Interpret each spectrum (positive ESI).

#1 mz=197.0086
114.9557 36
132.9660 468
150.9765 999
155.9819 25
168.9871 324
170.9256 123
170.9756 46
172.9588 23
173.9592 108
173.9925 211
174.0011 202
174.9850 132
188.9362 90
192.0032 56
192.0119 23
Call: Reads as inorganic or metal-containing ion. Eluted at 23.1 min. CE 35.

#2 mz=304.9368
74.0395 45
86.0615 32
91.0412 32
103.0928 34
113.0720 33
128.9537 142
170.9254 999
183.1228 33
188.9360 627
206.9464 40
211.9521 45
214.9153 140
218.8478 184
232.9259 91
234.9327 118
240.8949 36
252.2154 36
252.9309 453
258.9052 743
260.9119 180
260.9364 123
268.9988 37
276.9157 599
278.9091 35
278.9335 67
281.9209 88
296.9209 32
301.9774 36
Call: Reads as inorganic or metal-containing ion. Eluted at 23.1 min. CE 35.

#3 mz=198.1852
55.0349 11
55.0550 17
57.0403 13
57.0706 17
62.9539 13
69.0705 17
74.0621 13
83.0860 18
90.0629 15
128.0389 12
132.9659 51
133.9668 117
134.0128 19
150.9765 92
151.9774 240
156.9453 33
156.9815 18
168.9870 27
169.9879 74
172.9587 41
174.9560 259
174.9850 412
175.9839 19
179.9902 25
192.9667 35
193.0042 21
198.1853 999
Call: Reads as inorganic or metal-containing ion. The spectrum may be mixed. Eluted at 23.1 min. CE 35.

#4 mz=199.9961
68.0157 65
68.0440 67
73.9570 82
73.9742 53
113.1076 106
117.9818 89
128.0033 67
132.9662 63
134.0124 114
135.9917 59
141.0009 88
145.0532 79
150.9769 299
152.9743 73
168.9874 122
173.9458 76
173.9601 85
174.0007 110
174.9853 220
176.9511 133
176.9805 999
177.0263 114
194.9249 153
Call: Reads as inorganic or metal-containing ion. Eluted at 23.1 min. CE 35.

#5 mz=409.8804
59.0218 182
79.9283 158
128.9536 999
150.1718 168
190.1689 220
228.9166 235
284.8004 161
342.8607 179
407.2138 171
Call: Reads as inorganic or metal-containing ion. Eluted at 23.1 min. CE 35.

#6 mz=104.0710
51.9969 93
57.0342 127 C3H5O+ loss of CH5NO
58.0660 938 C3H8N+ loss of CH2O2
60.0815 179 C3H10N+ loss of CO2
62.0608 160 C2H8NO+ loss of C2H2O
62.9299 97
86.0607 684 C4H8NO+ loss of H2O
104.0711 999 precursor
Call: [M+H]+ of C4H9NO2; best candidate, uncertain: 3-aminoisobutanoic acid, CC(CN)C(=O)O. Likely class: Carboxylic acids and derivatives. Eluted at 23.1 min. CE 35.
Structure candidates for C4H9NO2 [M+H]+, most likely first: 3-aminoisobutanoic acid, CC(CN)C(=O)O (0.70); something else (0.30)

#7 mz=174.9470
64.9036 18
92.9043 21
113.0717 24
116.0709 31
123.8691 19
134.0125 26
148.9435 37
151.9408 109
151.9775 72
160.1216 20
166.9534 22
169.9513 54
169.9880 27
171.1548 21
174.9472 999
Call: Reads as inorganic or metal-containing ion. Eluted at 23.1 min. CE 35.

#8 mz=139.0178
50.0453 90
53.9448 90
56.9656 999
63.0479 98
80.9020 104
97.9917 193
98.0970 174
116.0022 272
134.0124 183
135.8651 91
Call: Probably not a sample metabolite as such: calcium adduct ion, CaC4H7N2O+. Eluted at 23.2 min. CE 35.

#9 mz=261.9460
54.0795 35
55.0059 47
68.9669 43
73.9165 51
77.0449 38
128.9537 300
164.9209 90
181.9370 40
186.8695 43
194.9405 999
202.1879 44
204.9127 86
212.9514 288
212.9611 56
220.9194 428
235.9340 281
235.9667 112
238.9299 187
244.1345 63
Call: Reads as inorganic or metal-containing ion. Eluted at 23.2 min. CE 35.

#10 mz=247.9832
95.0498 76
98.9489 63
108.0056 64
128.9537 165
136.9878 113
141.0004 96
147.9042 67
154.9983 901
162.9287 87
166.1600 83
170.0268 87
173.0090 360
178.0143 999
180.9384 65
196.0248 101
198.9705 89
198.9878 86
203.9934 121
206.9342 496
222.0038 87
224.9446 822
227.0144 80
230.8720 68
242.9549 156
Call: Mass differences fit CO2 to 203.9934. Fragments with one fitting formula: 173.0090 C6H5O6+. Formula: undetermined. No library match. Eluted at 23.2 min. CE 35.

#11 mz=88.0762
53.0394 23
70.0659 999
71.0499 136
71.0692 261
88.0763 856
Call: Mass differences fit NH3 to 71.0499, H2O to 70.0659. Formula: undetermined. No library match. Eluted at 23.2 min. CE 35.

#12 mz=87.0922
53.0394 39
58.0659 31
70.0659 999 C4H8N+ loss of NH3
87.0923 212 precursor
Call: Ion C4H11N2+, likely [M+H]+ of C4H10N2; structure open. Eluted at 23.2 min. CE 35.

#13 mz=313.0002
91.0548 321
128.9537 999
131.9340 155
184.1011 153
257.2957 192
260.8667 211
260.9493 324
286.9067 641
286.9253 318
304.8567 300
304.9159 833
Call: Reads as inorganic or metal-containing ion. Eluted at 23.3 min. CE 35.

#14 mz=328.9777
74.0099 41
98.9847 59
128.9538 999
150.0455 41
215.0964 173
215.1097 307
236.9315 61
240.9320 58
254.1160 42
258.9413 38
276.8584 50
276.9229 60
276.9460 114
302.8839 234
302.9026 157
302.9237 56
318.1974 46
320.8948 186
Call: Reads as inorganic or metal-containing ion. Eluted at 23.3 min. CE 35.

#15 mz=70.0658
51.0238 7
53.0394 81 C4H5+ loss of NH3
55.0425 5
68.0502 21
70.0658 999 precursor
Call: Best ion formula, uncertain: C4H8N+. Eluted at 23.3 min. CE 35.

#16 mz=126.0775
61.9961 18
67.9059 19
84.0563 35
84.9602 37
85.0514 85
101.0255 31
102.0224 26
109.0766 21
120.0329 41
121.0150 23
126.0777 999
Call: Ion formula C4H8N5+; adduct and structure open. Eluted at 23.3 min. CE 35.

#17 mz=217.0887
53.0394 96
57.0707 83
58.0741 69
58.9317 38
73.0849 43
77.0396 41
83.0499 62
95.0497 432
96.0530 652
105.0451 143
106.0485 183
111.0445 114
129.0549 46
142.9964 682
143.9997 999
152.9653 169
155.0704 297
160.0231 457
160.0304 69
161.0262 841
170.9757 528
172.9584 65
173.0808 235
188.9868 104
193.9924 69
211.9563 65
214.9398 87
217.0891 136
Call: Mass differences fit C4H8 to 161.0262. Fragments with one fitting formula: 155.0704 C8H11O3+, 111.0445 C6H7O2+, 95.0497 C6H7O+, 83.0499 C5H7O+. Formula: undetermined. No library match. Eluted at 23.4 min. CE 35.

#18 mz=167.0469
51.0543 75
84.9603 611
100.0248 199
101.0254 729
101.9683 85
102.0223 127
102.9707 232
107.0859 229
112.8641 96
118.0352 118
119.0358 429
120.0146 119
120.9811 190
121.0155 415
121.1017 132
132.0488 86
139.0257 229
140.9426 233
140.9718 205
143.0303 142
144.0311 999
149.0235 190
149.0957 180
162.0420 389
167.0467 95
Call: Formula: undetermined. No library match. The spectrum may be mixed. Eluted at 23.4 min. CE 35.

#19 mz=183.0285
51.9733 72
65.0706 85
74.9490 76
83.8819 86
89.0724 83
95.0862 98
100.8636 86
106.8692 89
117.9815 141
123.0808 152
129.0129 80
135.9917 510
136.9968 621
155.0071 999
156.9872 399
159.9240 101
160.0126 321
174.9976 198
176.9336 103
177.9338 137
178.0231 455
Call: Formula: undetermined. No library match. Eluted at 23.4 min. CE 35.

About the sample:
Instrument: Q Exactive
Dose: 90 nM
Latitude and longitude as deposited: 48.15 N, 123.01 W
Time: 12 hours
Material: marine particulate matter on filter
Method: HILIC positive mode DDA
Setting: Puget Sound seawater, 8 m depth, summer
Treatment: 13C7,15N-labelled homarine
Data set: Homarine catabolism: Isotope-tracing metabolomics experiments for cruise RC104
